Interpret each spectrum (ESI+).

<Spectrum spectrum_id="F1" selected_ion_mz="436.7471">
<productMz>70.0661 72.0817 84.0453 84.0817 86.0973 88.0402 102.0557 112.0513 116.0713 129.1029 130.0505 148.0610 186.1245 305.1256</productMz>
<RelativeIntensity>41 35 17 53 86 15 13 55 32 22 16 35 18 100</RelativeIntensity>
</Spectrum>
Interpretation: By mass alone: 130.0505 C5H8NO3+, 116.0713 C5H10NO2+, 102.0557 C4H8NO2+, 88.0402 C3H6NO2+, 86.0973 C5H12N+, 84.0817 C5H10N+, 84.0453 C4H6NO+, 72.0817 C4H10N+, 70.0661 C4H8N+. Often a marker: 86.0973 (leucine or isoleucine immonium), 84.0817 (lysine or pipecolate immonium), 84.0453 (glutamate or glutamine fragment); isomers are possible. Elutes at 503 s.

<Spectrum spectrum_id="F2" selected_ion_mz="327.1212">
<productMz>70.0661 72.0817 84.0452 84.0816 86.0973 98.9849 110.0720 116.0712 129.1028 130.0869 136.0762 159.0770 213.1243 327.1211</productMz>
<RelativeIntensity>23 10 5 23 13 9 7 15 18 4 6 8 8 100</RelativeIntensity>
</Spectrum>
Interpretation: By mass alone: 159.0770 C6H11N2O3+, 116.0712 C5H10NO2+, 86.0973 C5H12N+, 84.0816 C5H10N+, 84.0452 C4H6NO+, 72.0817 C4H10N+, 70.0661 C4H8N+. Often a marker: 86.0973 (leucine or isoleucine immonium), 84.0816 (lysine or pipecolate immonium), 84.0452 (glutamate or glutamine fragment); isomers are possible. Candidate ion formulas, none certain: C15H15N6O3+ (score 0.08, explains 86%). Elutes at 504 s.

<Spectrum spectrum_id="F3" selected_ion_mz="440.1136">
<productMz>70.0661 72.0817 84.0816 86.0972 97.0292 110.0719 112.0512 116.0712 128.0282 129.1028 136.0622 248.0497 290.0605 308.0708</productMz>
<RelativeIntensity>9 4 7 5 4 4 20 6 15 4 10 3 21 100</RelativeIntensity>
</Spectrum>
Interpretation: Precursor loses C5H8O4 to 308.0708. By mass alone: 116.0712 C5H10NO2+, 112.0512 C4H6N3O+, 86.0972 C5H12N+, 84.0816 C5H10N+, 70.0661 C4H8N+. Candidate ion formulas, none certain: C18H22N3O8S+ (score 0.49, explains 94%). Elutes at 505 s.

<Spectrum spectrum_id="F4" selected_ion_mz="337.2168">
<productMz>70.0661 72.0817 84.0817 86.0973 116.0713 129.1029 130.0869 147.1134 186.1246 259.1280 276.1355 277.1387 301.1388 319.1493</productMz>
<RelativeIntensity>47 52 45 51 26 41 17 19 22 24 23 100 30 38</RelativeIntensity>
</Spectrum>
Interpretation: By mass alone: 147.1134 C6H15N2O2+, 116.0713 C5H10NO2+, 86.0973 C5H12N+, 84.0817 C5H10N+, 72.0817 C4H10N+, 70.0661 C4H8N+. Often a marker: 86.0973 (leucine or isoleucine immonium), 84.0817 (lysine or pipecolate immonium), 70.0661 (proline immonium); isomers are possible. Elutes at 505 s.

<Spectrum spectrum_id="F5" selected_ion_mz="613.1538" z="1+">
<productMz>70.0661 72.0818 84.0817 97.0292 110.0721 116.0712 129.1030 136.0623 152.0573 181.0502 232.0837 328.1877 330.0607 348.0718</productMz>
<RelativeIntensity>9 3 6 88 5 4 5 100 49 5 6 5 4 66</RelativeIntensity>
<label>"C4H8N+" "" "C5H10N+" "C5H5O2+" "C5H8N3+" "C5H10NO2+" "C6H13N2O+" "C5H6N5+" "C5H6N5O+" "" "" "" "" ""</label>
</Spectrum>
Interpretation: Likely formula C20H25N10O11P ([M+H]+, ion C20H26N10O11P+). Class: Purine nucleotides. Elutes at 505 s.
Ranked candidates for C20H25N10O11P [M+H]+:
- Nc1nc2c(ncn2C2OC(CO)C(OP(=O)(O)OCC3OC(n4cnc5c(N)ncnc54)C(O)C3O)C2O)c(=O)[nH]1 14%
- Nc1nc2c(ncn2C2OC(CO)C(O)C2OP(=O)(O)OCC2OC(n3cnc4c(N)ncnc43)C(O)C2O)c(=O)[nH]1 10%
- Nc1nc2c(ncn2C2OC(COP(=O)(O)OC3C(CO)OC(n4cnc5c(N)ncnc54)C3O)C(O)C2O)c(=O)[nH]1 8%
- none of these 68%

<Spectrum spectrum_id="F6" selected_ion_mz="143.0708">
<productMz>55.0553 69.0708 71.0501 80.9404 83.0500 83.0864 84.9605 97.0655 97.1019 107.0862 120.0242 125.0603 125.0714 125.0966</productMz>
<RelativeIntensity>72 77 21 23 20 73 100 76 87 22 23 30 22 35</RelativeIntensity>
<label>"C4H7+ loss of C3H4O3" "C5H9+ loss of C2H2O3" "C4H7O+ loss of C3H4O2" "" "C5H7O+ loss of C2H4O2" "" "" "C6H9O+ loss of CH2O2" "" "" "" "C7H9O2+ loss of H2O" "" ""</label>
</Spectrum>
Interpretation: Likely formula C7H10O3 ([M+H]+, ion C7H11O3+). Elutes at 506 s.

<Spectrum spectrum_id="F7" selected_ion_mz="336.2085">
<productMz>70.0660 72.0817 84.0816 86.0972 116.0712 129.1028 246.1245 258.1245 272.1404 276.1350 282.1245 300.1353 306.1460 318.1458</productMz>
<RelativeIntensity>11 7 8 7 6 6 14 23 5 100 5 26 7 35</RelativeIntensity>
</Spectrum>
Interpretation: By mass alone: 116.0712 C5H10NO2+, 86.0972 C5H12N+, 84.0816 C5H10N+, 72.0817 C4H10N+, 70.0660 C4H8N+. Elutes at 506 s.

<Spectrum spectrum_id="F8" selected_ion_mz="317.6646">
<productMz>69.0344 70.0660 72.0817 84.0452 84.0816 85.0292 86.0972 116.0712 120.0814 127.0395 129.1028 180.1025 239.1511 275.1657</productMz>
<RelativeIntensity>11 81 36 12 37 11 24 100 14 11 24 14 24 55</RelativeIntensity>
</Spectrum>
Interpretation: By mass alone: 116.0712 C5H10NO2+, 86.0972 C5H12N+, 85.0292 C4H5O2+, 84.0816 C5H10N+, 84.0452 C4H6NO+, 72.0817 C4H10N+, 70.0660 C4H8N+, 69.0344 C4H5O+. Often a marker: 86.0972 (leucine or isoleucine immonium), 84.0816 (lysine or pipecolate immonium), 70.0660 (proline immonium); isomers are possible. Elutes at 507 s.

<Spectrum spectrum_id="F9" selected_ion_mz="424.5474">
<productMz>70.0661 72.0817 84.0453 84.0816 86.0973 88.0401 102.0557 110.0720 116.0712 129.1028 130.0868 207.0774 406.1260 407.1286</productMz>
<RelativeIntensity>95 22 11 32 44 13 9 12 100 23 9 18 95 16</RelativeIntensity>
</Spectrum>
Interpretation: By mass alone: 116.0712 C5H10NO2+, 102.0557 C4H8NO2+, 88.0401 C3H6NO2+, 86.0973 C5H12N+, 84.0816 C5H10N+, 84.0453 C4H6NO+, 72.0817 C4H10N+, 70.0661 C4H8N+. Often a marker: 86.0973 (leucine or isoleucine immonium), 84.0816 (lysine or pipecolate immonium), 70.0661 (proline immonium); isomers are possible. Elutes at 507 s.

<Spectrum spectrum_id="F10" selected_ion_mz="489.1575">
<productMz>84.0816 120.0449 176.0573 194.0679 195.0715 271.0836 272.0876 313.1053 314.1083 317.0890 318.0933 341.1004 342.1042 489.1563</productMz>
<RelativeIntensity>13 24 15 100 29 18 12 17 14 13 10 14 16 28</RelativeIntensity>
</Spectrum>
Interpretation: By mass alone: 84.0816 C5H10N+. Elutes at 509 s.

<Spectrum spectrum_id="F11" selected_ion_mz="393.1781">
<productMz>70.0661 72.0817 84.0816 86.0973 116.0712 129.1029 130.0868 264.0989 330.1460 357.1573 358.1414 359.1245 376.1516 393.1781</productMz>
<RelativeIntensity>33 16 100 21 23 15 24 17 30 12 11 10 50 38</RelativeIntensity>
<label>"C4H8N+" "C4H10N+" "C5H10N+" "C5H12N+" "C5H10NO2+" "C6H13N2O+" "C6H12NO2+" "C12H14N3O4+" "C17H20N3O4+ loss of CH5NO2" "C18H21N4O4+ loss of 2 H2O" "C18H20N3O5+ loss of H2O + NH3" "" "C18H22N3O6+ loss of NH3" "C18H25N4O6+ (precursor)"</label>
</Spectrum>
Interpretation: Likely formula C18H24N4O6 ([M+H]+, ion C18H25N4O6+). Elutes at 510 s.

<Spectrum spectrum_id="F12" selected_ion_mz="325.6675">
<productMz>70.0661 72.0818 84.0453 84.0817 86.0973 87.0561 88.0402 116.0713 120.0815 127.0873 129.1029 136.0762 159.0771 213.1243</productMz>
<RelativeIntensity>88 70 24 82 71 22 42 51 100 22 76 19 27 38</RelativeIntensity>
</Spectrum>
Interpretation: By mass alone: 120.0815 C8H10N+, 116.0713 C5H10NO2+, 88.0402 C3H6NO2+, 87.0561 C3H7N2O+, 86.0973 C5H12N+, 84.0817 C5H10N+, 84.0453 C4H6NO+, 72.0818 C4H10N+, 70.0661 C4H8N+. Often a marker: 120.0815 (phenylalanine immonium), 86.0973 (leucine or isoleucine immonium), 84.0817 (lysine or pipecolate immonium); isomers are possible. Elutes at 511 s.

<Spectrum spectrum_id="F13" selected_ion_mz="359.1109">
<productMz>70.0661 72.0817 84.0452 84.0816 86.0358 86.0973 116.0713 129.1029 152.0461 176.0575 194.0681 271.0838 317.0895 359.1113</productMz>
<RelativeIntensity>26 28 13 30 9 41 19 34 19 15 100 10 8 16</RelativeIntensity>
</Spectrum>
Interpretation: By mass alone: 152.0461 C6H6N3O2+, 116.0713 C5H10NO2+, 86.0973 C5H12N+, 84.0816 C5H10N+, 84.0452 C4H6NO+, 72.0817 C4H10N+, 70.0661 C4H8N+. Often a marker: 86.0973 (leucine or isoleucine immonium), 84.0816 (lysine or pipecolate immonium), 70.0661 (proline immonium); isomers are possible. Candidate ion formulas, none certain: C15H15N6O5+ (score 0.35, explains 94%). Elutes at 511 s.

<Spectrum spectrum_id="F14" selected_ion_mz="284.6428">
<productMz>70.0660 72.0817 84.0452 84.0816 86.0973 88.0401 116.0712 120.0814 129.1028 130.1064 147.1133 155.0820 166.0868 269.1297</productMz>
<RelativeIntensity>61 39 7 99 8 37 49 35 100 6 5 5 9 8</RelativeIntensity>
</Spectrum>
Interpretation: By mass alone: 84.0816 C5H10N+, 84.0452 C4H6NO+, 72.0817 C4H10N+, 70.0660 C4H8N+. Often a marker: 84.0816 (lysine or pipecolate immonium), 70.0660 (proline immonium); isomers are possible. Elutes at 512 s.

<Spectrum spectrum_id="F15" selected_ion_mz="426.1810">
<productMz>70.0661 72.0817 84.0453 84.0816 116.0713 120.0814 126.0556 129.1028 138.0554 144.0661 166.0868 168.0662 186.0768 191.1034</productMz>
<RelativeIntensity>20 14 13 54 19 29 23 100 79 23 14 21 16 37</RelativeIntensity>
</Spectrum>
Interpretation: By mass alone: 144.0661 C6H10NO3+, 120.0814 C8H10N+, 116.0713 C5H10NO2+, 84.0816 C5H10N+, 84.0453 C4H6NO+, 72.0817 C4H10N+, 70.0661 C4H8N+. Often a marker: 120.0814 (phenylalanine immonium), 84.0816 (lysine or pipecolate immonium), 70.0661 (proline immonium); isomers are possible. Elutes at 512 s.

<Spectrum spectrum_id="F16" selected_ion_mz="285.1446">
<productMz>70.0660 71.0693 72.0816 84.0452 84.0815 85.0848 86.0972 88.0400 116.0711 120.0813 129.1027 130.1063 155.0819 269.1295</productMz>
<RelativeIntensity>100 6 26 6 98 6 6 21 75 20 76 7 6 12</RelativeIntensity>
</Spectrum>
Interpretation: By mass alone: 120.0813 C8H10N+, 116.0711 C5H10NO2+, 88.0400 C3H6NO2+, 86.0972 C5H12N+, 84.0815 C5H10N+, 84.0452 C4H6NO+, 72.0816 C4H10N+, 70.0660 C4H8N+. Often a marker: 120.0813 (phenylalanine immonium), 84.0815 (lysine or pipecolate immonium), 70.0660 (proline immonium); isomers are possible. Candidate ion formulas, none certain: C13H21N2O5+ (score 0.40, explains 79%). Elutes at 513 s.

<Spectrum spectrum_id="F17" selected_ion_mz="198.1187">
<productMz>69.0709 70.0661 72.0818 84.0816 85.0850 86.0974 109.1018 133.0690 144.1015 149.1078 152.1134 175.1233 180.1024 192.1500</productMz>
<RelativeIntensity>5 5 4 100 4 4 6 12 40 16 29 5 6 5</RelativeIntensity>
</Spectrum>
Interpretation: Precursor loses CH2O2 to 152.1134. Elutes at 513 s.

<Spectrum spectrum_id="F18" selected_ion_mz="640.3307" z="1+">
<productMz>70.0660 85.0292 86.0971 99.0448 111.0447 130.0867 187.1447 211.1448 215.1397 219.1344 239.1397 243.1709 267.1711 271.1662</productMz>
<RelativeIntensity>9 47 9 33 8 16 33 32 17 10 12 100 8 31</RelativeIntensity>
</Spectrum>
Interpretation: By mass alone: 111.0447 C6H7O2+, 99.0448 C5H7O2+, 86.0971 C5H12N+, 85.0292 C4H5O2+, 70.0660 C4H8N+. Elutes at 514 s.

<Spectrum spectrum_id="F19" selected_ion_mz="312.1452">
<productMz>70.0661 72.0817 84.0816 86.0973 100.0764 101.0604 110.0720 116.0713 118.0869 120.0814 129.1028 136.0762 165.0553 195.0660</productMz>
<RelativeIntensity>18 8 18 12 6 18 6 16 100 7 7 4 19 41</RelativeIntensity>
<label>"C4H8N+" "C4H10N+" "C5H10N+" "C5H12N+" "C5H10NO+" "C5H9O2+" "" "C5H10NO2+" "C5H12NO2+" "C8H10N+" "" "C8H10NO+" "C9H9O3+" "C10H11O4+"</label>
</Spectrum>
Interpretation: Best ion formula, uncertain: C15H22NO6+. Elutes at 515 s.

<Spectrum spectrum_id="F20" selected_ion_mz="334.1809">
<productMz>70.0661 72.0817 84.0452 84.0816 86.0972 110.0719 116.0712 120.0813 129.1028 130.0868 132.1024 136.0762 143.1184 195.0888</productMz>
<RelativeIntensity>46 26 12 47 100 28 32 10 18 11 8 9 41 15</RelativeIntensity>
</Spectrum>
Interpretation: By mass alone: 120.0813 C8H10N+, 116.0712 C5H10NO2+, 110.0719 C5H8N3+, 86.0972 C5H12N+, 84.0816 C5H10N+, 84.0452 C4H6NO+, 72.0817 C4H10N+, 70.0661 C4H8N+. Often a marker: 110.0719 (histidine immonium), 86.0972 (leucine or isoleucine immonium), 84.0816 (lysine or pipecolate immonium); isomers are possible. Elutes at 515 s.

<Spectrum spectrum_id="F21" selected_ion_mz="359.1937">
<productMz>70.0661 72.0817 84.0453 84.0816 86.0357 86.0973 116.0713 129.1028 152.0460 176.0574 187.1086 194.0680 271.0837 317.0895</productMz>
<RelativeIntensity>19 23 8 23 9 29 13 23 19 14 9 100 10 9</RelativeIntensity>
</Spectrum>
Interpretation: By mass alone: 152.0460 C6H6N3O2+, 116.0713 C5H10NO2+, 86.0973 C5H12N+, 84.0816 C5H10N+, 84.0453 C4H6NO+, 72.0817 C4H10N+, 70.0661 C4H8N+. Often a marker: 86.0973 (leucine or isoleucine immonium), 84.0816 (lysine or pipecolate immonium), 70.0661 (proline immonium); isomers are possible. Elutes at 515 s.

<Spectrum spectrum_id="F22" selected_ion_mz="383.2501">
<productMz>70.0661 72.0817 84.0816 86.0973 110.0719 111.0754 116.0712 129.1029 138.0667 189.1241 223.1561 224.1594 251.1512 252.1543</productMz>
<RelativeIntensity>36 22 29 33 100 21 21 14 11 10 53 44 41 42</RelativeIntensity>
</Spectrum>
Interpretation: [M+H]+ of C18H31N5O4; a weak lead is CCC(C)C(NC(=O)C(Cc1cnc[nH]1)NC(=O)C(N)CC(C)C)C(=O)O or something close to it. Class: Polypeptides. The selected precursor is its M+1 isotope peak. Elutes at 517 s.

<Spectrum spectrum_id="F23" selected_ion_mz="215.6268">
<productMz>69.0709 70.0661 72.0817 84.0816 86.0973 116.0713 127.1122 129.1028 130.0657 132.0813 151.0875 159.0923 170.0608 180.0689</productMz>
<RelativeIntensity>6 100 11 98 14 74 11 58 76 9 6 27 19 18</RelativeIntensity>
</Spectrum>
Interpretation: No confident match or formula. Elutes at 517 s.

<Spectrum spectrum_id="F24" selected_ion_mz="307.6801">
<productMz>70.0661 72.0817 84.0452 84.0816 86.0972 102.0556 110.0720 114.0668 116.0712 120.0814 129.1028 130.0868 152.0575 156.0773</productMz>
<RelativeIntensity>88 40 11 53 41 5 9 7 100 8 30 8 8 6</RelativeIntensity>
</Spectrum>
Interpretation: By mass alone: 102.0556 C4H8NO2+, 86.0972 C5H12N+, 84.0816 C5H10N+, 84.0452 C4H6NO+, 72.0817 C4H10N+, 70.0661 C4H8N+. Often a marker: 84.0816 (lysine or pipecolate immonium), 70.0661 (proline immonium); isomers are possible. Elutes at 519 s.

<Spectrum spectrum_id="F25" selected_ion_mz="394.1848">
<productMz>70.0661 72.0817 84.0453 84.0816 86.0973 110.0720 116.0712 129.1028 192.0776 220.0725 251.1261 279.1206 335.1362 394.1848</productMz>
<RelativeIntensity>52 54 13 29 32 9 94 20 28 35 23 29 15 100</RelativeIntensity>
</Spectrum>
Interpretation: By mass alone: 116.0712 C5H10NO2+, 110.0720 C5H8N3+, 86.0973 C5H12N+, 84.0816 C5H10N+, 84.0453 C4H6NO+, 72.0817 C4H10N+, 70.0661 C4H8N+. Often a marker: 86.0973 (leucine or isoleucine immonium), 84.0816 (lysine or pipecolate immonium), 70.0661 (proline immonium); isomers are possible. Candidate ion formulas, none certain: C16H24N7O5+ (score 0.13, explains 100%). Elutes at 519 s.

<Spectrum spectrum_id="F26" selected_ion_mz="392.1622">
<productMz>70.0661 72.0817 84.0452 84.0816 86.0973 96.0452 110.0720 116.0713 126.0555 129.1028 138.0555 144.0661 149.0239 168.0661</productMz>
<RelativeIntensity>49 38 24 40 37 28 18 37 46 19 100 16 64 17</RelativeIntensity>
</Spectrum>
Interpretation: By mass alone: 144.0661 C6H10NO3+, 116.0713 C5H10NO2+, 110.0720 C5H8N3+, 96.0452 C5H6NO+, 86.0973 C5H12N+, 84.0816 C5H10N+, 84.0452 C4H6NO+, 72.0817 C4H10N+, 70.0661 C4H8N+. Often a marker: 110.0720 (histidine immonium), 86.0973 (leucine or isoleucine immonium), 84.0816 (lysine or pipecolate immonium); isomers are possible. Candidate ion formulas, none certain: C22H22N3O4+ (score 0.26, explains 97%). Elutes at 521 s.

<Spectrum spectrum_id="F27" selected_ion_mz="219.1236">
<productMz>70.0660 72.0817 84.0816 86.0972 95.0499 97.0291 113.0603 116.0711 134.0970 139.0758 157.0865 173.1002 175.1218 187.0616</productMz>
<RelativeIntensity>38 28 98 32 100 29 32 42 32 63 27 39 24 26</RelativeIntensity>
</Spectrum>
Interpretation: By mass alone: 134.0970 C9H12N+, 113.0603 C6H9O2+, 86.0972 C5H12N+, 84.0816 C5H10N+, 72.0817 C4H10N+, 70.0660 C4H8N+. Often a marker: 86.0972 (leucine or isoleucine immonium), 84.0816 (lysine or pipecolate immonium), 70.0660 (proline immonium); isomers are possible. Elutes at 521 s.

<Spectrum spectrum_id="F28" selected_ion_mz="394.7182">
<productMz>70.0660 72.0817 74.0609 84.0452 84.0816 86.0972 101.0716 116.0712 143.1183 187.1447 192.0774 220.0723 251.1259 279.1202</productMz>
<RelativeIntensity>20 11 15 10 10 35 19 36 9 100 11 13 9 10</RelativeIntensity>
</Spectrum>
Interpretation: By mass alone: 116.0712 C5H10NO2+, 101.0716 C4H9N2O+, 86.0972 C5H12N+, 84.0816 C5H10N+, 84.0452 C4H6NO+, 74.0609 C3H8NO+, 72.0817 C4H10N+, 70.0660 C4H8N+. Often a marker: 86.0972 (leucine or isoleucine immonium), 70.0660 (proline immonium); isomers are possible. Elutes at 522 s.

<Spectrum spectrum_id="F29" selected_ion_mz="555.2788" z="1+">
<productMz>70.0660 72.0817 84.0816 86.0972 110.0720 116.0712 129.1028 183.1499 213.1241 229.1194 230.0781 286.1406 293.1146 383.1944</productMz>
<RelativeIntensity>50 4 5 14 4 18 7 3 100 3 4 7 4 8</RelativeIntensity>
<label>"C4H8N+" "" "C5H10N+" "C5H12N+" "" "C5H10NO2+" "C6H13N2O+" "" "C10H17N2O3+" "" "" "C12H20N3O5+" "C14H17N2O5+" "C17H27N4O6+"</label>
</Spectrum>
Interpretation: Likely formula C24H38N6O9 ([M+H]+, ion C24H39N6O9+). Elutes at 522 s.

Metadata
Sample origin: Mus musculus
Instrument: Q-Exactive
Study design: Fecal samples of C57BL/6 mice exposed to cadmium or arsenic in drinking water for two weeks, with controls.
This injection: strain: C57BL/6; material: feces; time: 2 weeks exposure; method: nanoLC Q-Exactive positive DDA; medium: drinking water
Dataset: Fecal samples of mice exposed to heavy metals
